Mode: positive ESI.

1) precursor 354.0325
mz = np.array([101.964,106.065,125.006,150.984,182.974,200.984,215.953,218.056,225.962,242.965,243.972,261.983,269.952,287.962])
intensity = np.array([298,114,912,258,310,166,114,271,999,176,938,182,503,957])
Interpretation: Reads as inorganic or metal-containing ion. Confidence 0.80. Elutes at 15.3 min.

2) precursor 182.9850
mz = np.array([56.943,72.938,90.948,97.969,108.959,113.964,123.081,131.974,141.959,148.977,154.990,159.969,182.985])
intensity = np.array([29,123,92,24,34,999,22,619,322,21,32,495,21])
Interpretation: Reads as inorganic or metal-containing ion. Confidence 0.80. Elutes at 15.3 min.

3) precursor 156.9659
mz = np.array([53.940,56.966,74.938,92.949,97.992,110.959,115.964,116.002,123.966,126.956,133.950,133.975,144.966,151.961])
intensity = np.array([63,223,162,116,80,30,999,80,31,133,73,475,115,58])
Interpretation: Reads as inorganic or metal-containing ion. Confidence 0.80. Elutes at 15.3 min.

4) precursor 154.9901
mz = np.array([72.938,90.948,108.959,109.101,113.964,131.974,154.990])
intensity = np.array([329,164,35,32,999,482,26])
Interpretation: Reads as inorganic or metal-containing ion. Confidence 0.80. Elutes at 15.4 min.

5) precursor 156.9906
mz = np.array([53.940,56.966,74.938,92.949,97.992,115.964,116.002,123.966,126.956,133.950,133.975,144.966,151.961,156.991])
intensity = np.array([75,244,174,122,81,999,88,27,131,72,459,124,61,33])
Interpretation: Reads as inorganic or metal-containing ion. Confidence 0.80. Elutes at 15.4 min.

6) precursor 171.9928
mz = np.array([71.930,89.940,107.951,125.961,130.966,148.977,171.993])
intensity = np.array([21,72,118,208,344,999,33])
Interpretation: Reads as inorganic or metal-containing ion. Confidence 0.80. Elutes at 15.4 min.

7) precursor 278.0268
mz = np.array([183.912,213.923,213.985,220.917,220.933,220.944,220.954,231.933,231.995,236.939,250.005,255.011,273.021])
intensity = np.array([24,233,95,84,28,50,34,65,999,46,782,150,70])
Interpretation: Reads as metal adduct ion. Confidence 0.59. Elutes at 15.4 min.

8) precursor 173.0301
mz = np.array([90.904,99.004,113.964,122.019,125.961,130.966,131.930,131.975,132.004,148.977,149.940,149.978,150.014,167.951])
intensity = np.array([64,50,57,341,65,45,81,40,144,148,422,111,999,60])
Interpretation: Reads as inorganic or metal-containing ion. A better scan would help confirm this. Confidence 0.78. Elutes at 15.4 min.

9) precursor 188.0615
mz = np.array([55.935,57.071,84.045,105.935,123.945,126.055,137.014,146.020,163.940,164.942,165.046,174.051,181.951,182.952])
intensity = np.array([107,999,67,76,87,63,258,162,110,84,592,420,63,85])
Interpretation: By mass alone: 126.055 C6H8NO2+. No confident formula. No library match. Elutes at 15.4 min.

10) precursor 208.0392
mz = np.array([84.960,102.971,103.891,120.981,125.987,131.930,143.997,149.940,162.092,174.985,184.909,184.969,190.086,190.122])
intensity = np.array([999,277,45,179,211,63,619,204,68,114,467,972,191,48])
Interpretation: Reads as inorganic or metal-containing ion. Confidence 0.80. Elutes at 15.4 min.

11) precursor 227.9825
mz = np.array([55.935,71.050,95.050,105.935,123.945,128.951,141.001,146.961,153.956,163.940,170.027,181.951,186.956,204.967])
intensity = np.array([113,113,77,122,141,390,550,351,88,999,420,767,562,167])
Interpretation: Reads as inorganic or metal-containing ion. Confidence 0.80. Elutes at 15.4 min.

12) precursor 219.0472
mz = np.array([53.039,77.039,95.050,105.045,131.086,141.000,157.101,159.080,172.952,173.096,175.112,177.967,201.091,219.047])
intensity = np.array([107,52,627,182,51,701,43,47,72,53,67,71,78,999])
assignment = ["C4H5+","C6H5+","C6H7O+","","C10H11+ loss of C2O2S","C6H5O2S+ loss of C6H6","","C11H11O+ loss of COS","","","","","","precursor"]
Interpretation: [M+H]+ of C12H10O2S; best candidate, uncertain: Diphenylsulfone, O=S(=O)(c1ccccc1)c1ccccc1. Confidence 0.66. Elutes at 15.5 min.
Chance of each structure for C12H10O2S [M+H]+: Diphenylsulfone, O=S(=O)(c1ccccc1)c1ccccc1 (66%); none of these (34%)

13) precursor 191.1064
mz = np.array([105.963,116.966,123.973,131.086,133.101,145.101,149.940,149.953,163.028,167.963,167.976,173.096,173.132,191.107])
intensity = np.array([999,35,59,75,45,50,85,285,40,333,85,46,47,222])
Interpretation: Tentative composition C12H15O2+. Much of the strong signal is not assigned to this ion. Elutes at 15.5 min.

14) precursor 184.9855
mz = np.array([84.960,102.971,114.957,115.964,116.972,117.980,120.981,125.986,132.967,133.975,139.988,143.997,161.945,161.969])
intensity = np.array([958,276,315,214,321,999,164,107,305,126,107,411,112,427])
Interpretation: Reads as inorganic or metal-containing ion. Confidence 0.80. Elutes at 15.6 min.

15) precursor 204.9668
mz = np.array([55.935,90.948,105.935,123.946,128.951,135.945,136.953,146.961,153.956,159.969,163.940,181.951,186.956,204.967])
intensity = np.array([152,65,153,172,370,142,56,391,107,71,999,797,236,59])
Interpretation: Reads as inorganic or metal-containing ion. Confidence 0.80. Elutes at 15.6 min.

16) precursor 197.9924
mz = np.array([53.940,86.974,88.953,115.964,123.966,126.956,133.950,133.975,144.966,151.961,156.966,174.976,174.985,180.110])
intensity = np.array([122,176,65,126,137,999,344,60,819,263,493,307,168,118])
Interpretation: Reads as inorganic or metal-containing ion. Confidence 0.80. Elutes at 15.6 min.

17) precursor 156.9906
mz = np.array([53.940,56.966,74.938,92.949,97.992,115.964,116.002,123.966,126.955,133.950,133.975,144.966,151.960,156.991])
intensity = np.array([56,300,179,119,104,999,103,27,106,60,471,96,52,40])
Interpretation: Reads as inorganic or metal-containing ion. Confidence 0.80. Elutes at 15.7 min.

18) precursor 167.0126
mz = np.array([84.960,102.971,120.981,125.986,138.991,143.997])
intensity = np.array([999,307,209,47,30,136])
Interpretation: Reads as inorganic or metal-containing ion. Confidence 0.80. Elutes at 15.7 min.

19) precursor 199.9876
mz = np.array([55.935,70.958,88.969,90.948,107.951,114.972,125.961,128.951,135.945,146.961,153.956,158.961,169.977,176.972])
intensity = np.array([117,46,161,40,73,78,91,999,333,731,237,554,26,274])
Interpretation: Reads as inorganic or metal-containing ion. Confidence 0.80. Elutes at 15.7 min.

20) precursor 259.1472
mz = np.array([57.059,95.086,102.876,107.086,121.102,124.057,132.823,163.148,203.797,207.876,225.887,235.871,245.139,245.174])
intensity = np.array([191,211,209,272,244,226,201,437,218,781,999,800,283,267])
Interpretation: By mass alone: 163.148 C12H19+, 121.102 C9H13+, 107.086 C8H11+, 95.086 C7H11+. No confident formula. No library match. Elutes at 15.8 min.

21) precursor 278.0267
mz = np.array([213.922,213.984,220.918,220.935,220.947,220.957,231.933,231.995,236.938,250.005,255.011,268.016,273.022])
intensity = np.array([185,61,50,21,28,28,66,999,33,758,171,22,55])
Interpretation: Reads as metal adduct ion. Confidence 0.59. Elutes at 15.8 min.

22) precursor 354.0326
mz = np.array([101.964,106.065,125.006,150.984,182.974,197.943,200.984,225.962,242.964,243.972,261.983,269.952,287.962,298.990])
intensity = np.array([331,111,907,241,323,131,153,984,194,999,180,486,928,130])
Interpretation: Reads as inorganic or metal-containing ion. Confidence 0.80. Elutes at 15.8 min.

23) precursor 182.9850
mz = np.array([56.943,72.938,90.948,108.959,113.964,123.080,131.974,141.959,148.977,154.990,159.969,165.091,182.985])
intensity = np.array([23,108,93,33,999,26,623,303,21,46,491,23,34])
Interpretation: Reads as inorganic or metal-containing ion. Confidence 0.80. Elutes at 15.9 min.

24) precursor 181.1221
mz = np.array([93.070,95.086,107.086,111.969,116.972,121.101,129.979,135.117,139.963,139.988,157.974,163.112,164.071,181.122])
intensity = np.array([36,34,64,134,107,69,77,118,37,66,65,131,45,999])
assignment = ["C7H9+ loss of C4H8O2","C7H11+ loss of C4H6O2","C8H11+ loss of C3H6O2","","","C9H13+ loss of C2H4O2","","C10H15+ loss of CH2O2","","","","C11H15O+ loss of H2O","","precursor"]
Interpretation: The ion is C11H17O2+. Confidence 1.00. Elutes at 15.9 min.
Chance of each structure for C11H16O2 [M+H]+: Dihydroactinidiolide, CC1(C)CCCC2(C)OC(=O)C=C12 (34%); none of these (66%)

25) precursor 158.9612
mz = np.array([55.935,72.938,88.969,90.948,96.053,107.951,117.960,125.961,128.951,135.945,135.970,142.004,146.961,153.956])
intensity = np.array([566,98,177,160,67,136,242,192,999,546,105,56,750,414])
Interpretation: Reads as inorganic or metal-containing ion. Confidence 0.80. Elutes at 15.9 min.

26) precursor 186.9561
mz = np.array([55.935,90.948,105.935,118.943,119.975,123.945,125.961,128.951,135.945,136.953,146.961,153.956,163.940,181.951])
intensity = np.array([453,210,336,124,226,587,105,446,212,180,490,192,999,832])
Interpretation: Reads as inorganic or metal-containing ion. Confidence 0.80. Elutes at 15.9 min.

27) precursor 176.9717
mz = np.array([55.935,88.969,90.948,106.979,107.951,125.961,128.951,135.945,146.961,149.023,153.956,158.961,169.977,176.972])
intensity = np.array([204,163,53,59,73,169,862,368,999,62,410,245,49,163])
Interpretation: Reads as inorganic or metal-containing ion. Confidence 0.80. Elutes at 15.9 min.

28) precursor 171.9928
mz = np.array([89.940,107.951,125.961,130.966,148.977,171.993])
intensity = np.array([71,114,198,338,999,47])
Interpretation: Reads as inorganic or metal-containing ion. Confidence 0.80. Elutes at 15.9 min.

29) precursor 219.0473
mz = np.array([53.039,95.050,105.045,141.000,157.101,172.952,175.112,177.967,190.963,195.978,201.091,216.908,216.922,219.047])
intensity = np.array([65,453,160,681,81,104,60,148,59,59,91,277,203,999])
assignment = ["C4H5+","C6H7O+","","C6H5O2S+ loss of C6H6","","","","","","","","","","precursor"]
Interpretation: [M+H]+ of C12H10O2S; best candidate, uncertain: Diphenylsulfone, O=S(=O)(c1ccccc1)c1ccccc1. Class: Benzene and substituted derivatives. Confidence 0.65. Elutes at 15.9 min.
Chance of each structure for C12H10O2S [M+H]+: Diphenylsulfone, O=S(=O)(c1ccccc1)c1ccccc1 (65%); none of these (35%)

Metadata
Source given for the study: environmental samples
Preparation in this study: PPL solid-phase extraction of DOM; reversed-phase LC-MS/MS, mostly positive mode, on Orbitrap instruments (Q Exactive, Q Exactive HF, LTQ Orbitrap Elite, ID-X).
Extract: PPL solid-phase extraction
Method: laboratory 8
Material: algae extract
Data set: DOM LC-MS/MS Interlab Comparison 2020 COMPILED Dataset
